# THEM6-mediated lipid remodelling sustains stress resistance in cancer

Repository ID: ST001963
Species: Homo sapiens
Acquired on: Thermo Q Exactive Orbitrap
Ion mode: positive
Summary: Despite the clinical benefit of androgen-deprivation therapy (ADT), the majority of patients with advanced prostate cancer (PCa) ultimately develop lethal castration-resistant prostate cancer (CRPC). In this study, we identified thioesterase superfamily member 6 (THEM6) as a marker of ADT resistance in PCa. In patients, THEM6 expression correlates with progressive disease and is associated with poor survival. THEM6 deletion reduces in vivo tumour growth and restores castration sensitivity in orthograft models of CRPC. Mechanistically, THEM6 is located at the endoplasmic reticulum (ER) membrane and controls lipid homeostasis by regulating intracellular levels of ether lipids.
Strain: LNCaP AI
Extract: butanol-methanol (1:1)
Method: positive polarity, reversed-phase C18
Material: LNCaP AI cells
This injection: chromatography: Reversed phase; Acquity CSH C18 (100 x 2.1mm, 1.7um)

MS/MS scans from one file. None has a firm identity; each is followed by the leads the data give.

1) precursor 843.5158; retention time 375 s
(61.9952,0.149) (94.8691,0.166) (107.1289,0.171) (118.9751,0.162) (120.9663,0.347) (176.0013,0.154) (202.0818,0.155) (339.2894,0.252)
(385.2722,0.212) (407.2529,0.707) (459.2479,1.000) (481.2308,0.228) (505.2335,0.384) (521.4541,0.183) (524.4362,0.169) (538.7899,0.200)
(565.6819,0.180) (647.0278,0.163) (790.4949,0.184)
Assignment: Best ion formula, uncertain: C46H77NaO10P+. Likely class: Glycerophospholipids.
Peak formulas, by exact mass: 521.4541 = C31H62NaO4+; 481.2308 = C23H39NaO7P+; 459.2479 = C21H41NaO7P+; 407.2529 = C18H41NaO6P+; 339.2894 = C21H39O3+

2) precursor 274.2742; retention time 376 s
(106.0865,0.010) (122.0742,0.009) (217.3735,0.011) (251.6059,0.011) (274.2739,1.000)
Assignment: Best ion formula, uncertain: C16H36NO2+. A better scan would help confirm this.

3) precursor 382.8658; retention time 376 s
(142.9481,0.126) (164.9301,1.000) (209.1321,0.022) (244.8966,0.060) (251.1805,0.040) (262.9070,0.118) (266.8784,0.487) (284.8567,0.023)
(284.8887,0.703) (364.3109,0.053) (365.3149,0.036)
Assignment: Likely inorganic or metal-containing ion.

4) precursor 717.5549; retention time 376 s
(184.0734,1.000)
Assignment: Ion C39H78N2O7P+, likely [M+H]+ of C39H77N2O7P; structure open.
Peak formulas, by exact mass: 184.0734 = C5H15NO4P+

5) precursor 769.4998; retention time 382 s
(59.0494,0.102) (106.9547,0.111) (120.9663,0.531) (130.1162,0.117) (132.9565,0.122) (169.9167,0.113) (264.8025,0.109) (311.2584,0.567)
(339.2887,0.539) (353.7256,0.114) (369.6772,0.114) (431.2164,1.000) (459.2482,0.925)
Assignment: Best ion formula, uncertain: C40H75NaO10P+.
Peak formulas, by exact mass: 459.2482 = C21H41NaO7P+; 431.2164 = C19H37NaO7P+; 339.2887 = C21H39O3+; 311.2584 = C19H35O3+; 59.0494 = C3H7O+

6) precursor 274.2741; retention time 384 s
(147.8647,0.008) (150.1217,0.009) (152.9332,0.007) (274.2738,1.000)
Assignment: Best ion formula, uncertain: C16H36NO2+.

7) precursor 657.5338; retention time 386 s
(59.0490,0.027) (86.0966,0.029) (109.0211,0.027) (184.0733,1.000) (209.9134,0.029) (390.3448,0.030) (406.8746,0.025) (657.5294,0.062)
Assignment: Best ion formula, uncertain: C37H74N2O5P+.
Peak formulas, by exact mass: 657.5294 = C37H74N2O5P+ (precursor); 184.0733 = C5H15NO4P+

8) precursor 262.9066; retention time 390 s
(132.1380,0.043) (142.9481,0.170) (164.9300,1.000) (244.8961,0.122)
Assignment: Likely inorganic or metal-containing ion.

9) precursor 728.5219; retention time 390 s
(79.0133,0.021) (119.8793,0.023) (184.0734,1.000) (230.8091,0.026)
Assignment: Ion C40H75NO8P+, likely [M+H]+ of C40H74NO8P; structure open.
Peak formulas, by exact mass: 184.0734 = C5H15NO4P+

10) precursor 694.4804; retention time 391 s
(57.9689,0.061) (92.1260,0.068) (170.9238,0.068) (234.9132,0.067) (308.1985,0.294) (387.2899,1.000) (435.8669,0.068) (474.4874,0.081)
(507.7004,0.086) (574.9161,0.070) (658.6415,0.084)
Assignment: Candidate ion formulas, none certain: C39H69NO7P+ 0.28.

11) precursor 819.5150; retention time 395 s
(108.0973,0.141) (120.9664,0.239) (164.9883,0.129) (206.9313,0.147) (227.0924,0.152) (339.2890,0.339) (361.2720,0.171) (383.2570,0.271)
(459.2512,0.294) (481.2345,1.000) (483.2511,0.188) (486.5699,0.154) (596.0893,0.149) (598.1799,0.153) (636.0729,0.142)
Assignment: Best ion formula, uncertain: C44H77NaO10P+.
Peak formulas, by exact mass: 483.2511 = C25H40O7P+; 459.2512 = C23H40O7P+; 361.2720 = C21H38NaO3+; 339.2890 = C21H39O3+; 227.0924 = C11H15O5+

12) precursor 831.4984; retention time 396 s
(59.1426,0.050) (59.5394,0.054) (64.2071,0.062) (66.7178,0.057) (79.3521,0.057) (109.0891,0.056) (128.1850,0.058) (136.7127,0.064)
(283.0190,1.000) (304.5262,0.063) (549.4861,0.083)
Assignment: Ion C41H77NaO13P+, likely [M+Na]+ of C41H77O13P; structure open. Likely class: Glycerophospholipids.
Peak formulas, by exact mass: 283.0190 = C6H13NaO9P+

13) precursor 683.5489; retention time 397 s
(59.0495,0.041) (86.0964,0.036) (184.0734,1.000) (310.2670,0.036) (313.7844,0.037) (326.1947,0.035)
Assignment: Probably SM 34:2;O2, C39H77N2O6P, as [M+H-H2O]+.
Peak formulas, by exact mass: 184.0734 = C5H15NO4P+; 59.0495 = C3H7O+

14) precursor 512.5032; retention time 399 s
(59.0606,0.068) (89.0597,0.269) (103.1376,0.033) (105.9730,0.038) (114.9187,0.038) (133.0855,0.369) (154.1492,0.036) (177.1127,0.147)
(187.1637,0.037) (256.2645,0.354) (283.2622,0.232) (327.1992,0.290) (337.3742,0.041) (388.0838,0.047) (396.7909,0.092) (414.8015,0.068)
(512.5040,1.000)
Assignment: By mass alone: 89.0597 C4H9O2+, 59.0606 C2H7N2+.

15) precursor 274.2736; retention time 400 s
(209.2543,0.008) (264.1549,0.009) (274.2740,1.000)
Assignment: Best ion formula, uncertain: C16H36NO2+. A better scan would help confirm this.

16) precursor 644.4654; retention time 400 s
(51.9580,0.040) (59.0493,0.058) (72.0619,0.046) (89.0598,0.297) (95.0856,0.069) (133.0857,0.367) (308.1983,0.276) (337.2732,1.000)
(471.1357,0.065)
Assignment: Candidate ion formulas, none certain: C35H67NO7P+ 0.84. Top candidate: [M+H]+ of C35H66NO7P. Assuming C35H67NO7P+: fragments: 337.2732 C21H37O3+, 308.1983 C14H31NO4P+, 95.0856 C7H11+, 59.0493 C3H7O+.

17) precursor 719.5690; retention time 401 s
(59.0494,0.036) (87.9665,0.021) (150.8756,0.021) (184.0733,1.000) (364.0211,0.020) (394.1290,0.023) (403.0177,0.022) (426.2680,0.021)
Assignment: Probably SM 34:1;O3, C39H79N2O7P, as [M+H]+.
Peak formulas, by exact mass: 184.0733 = C5H15NO4P+

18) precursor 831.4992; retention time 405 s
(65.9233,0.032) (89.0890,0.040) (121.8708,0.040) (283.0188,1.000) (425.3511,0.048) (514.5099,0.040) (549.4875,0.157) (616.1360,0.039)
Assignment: Ion C41H77NaO13P+, likely [M+Na]+ of C41H77O13P; structure open.
Peak formulas, by exact mass: 283.0188 = C6H13NaO9P+

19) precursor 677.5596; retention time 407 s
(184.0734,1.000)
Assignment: Probably SM 32:0;O2, C37H77N2O6P, as [M+H]+.
Peak formulas, by exact mass: 184.0734 = C5H15NO4P+
